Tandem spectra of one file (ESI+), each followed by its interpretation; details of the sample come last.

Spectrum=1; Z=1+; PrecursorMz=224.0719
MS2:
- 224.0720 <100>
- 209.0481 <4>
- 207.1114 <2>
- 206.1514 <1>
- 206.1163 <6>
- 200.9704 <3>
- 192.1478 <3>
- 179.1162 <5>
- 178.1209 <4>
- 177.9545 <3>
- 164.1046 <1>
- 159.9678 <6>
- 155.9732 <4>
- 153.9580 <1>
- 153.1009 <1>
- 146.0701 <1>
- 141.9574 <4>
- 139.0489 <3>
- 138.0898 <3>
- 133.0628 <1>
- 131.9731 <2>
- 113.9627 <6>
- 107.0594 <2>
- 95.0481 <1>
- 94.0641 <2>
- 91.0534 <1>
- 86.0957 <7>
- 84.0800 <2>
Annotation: Small ions: 146.0701 C8H8N3+, 95.0481 C6H7O+, 94.0641 C6H8N+, 91.0534 C7H7+, 86.0957 C5H12N+, 84.0800 C5H10N+. Commonly read as 86.0957 (leucine or isoleucine immonium), 84.0800 (lysine or pipecolate immonium), though other structures fit. No formula scored well. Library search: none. Retention 147 s.

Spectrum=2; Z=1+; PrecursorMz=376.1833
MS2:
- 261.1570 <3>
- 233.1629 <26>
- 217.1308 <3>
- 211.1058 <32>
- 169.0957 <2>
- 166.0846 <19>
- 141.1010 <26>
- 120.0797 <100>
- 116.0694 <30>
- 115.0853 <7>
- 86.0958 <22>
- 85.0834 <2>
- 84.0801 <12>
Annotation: Ion formula probably C19H26N3O5+. Retention 161 s.
Assigned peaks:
- 233.1629 C14H21N2O+ (loss of C5H5NO4)
- 211.1058 C10H15N2O3+ (loss of C9H11NO2)
- 166.0846 C9H12NO2+
- 141.1010 C7H13N2O+
- 120.0797 C8H10N+
- 116.0694 C5H10NO2+
- 115.0853 C5H11N2O+
- 86.0958 C5H12N+
- 84.0801 C5H10N+

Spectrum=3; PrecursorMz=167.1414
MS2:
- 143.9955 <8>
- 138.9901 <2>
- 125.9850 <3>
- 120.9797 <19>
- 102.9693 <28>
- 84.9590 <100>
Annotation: Composition C11H19O+; not identified further. This scan alone may not settle the call. Some main peaks are unassigned, so the spectrum may be mixed. Retention 179 s.

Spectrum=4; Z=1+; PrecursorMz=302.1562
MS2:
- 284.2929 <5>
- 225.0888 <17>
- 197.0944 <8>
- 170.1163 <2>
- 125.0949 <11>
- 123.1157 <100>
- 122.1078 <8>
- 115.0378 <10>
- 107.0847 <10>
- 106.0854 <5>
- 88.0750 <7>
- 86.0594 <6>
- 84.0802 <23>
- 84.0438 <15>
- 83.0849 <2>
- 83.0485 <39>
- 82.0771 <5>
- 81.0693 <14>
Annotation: Ion C14H24NO6+, likely [M+H]+ of C14H23NO6; structure open. Another ion of the same compound would help confirm this. Retention 272 s.
Assigned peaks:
- 125.0949 C8H13O+ (loss of C6H11NO5)
- 123.1157 C9H15+ (loss of C5H9NO6)
- 115.0378 C5H7O3+ (loss of C9H17NO3)
- 107.0847 C8H11+ (loss of C6H13NO6)
- 106.0854 C4H12NO2+ (loss of C10H12O4)
- 88.0750 C4H10NO+
- 86.0594 C4H8NO+
- 84.0802 C5H10N+
- 84.0438 C4H6NO+
- 83.0485 C5H7O+
- 81.0693 C6H9+

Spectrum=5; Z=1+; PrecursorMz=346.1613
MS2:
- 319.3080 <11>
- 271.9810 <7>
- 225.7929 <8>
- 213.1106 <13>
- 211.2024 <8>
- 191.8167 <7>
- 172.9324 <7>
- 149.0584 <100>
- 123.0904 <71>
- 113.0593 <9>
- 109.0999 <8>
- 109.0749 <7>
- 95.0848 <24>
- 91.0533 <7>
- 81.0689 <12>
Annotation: Ion formula probably C19H24NO5+. Retention 282 s.
Assigned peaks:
- 213.1106 C11H17O4+ (loss of C8H7NO)
- 149.0584 C9H9O2+ (loss of C10H15NO3)
- 113.0593 C6H9O2+
- 109.0999 C8H13+
- 95.0848 C7H11+
- 91.0533 C7H7+
- 81.0689 C6H9+

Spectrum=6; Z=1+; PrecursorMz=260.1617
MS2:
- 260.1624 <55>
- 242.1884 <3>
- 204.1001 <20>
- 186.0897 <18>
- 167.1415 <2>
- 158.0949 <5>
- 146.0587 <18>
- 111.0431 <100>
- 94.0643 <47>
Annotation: Ion C16H22NO2+, likely [M+H]+ of C16H21NO2; structure open. Class: Benzene and substituted derivatives. Retention 291 s.
Assigned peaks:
- 260.1624 C16H22NO2+ precursor
- 204.1001 C12H14NO2+ (loss of C4H8)
- 186.0897 C12H12NO+ (loss of C4H10O)
- 158.0949 C11H12N+ (loss of C5H10O2)
- 146.0587 C9H8NO+ (loss of C7H14O)
- 111.0431 C6H7O2+ (loss of C10H15N)
- 94.0643 C6H8N+ (loss of C10H14O2)

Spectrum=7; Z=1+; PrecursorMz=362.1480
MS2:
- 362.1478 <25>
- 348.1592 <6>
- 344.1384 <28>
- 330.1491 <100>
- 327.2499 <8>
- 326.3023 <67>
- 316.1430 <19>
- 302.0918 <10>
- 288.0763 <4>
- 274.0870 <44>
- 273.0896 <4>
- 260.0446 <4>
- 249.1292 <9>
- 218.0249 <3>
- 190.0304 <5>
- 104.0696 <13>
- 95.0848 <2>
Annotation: Composition C20H25ClNO3+; not identified further. This scan alone may not settle the call. Some main peaks are unassigned, so the spectrum may be mixed. Retention 297 s.

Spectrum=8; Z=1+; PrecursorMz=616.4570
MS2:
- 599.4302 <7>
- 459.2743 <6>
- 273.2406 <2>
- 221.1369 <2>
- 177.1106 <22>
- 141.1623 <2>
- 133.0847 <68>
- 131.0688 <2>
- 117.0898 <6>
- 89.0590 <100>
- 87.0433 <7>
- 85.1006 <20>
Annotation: Tentatively CCCCCCCCCCOCCOCCOCCOCCOCCOCCOCCOCCOCCOCCO or a related isomer (C30H62O11, [M+NH4]+). Class: Organooxygen compounds. Retention 306 s.
Assigned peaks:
- 599.4302 C30H63O11+ (loss of NH3)
- 459.2743 C20H43O11+ (loss of C10H23N)
- 177.1106 C8H17O4+
- 133.0847 C6H13O3+
- 117.0898 C6H13O2+
- 89.0590 C4H9O2+
- 87.0433 C4H7O2+
- 85.1006 C6H13+
Structure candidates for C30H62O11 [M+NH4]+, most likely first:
- CCCCCCCCCCOCCOCCOCCOCCOCCOCCOCCOCCOCCOCCO 53%
- something else 47%

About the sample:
Organism: Homo sapiens
Instrument: Q Exactive
This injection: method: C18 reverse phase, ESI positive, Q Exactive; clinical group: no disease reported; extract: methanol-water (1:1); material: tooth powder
Dataset: phase2 1000 teeth
Repository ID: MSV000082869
